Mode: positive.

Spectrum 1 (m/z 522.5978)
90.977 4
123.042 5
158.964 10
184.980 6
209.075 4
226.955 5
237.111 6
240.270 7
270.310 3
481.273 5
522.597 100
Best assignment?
Best ion formula, uncertain: C36H76N+. RT 741 s.

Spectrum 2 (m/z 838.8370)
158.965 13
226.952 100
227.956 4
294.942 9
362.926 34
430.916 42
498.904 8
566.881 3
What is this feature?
Reads as salt cluster ion (C12H8O20F6Na11+). Estimated probability 0.89. RT 746 s.

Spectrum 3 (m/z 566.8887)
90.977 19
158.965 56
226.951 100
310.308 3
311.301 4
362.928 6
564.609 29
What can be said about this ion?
Likely inorganic or metal-containing ion. Estimated probability 0.80. RT 745 s.

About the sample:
Source given for the study: food metagenome
Mass spectrometer: maXis
Study design: Untargeted LC-MS/MS of peanut-based food products (peanut powder with amylase, corn-soy blends, ready-to-use supplementary food) extracted with ethanol or methanol. The design compares extraction solvents across products.
Method: C18 RP-UHPLC maXis positive
Extract: methanol
Material: peanut powder with amylase
Data set: Peanut powders and RUSF
MassIVE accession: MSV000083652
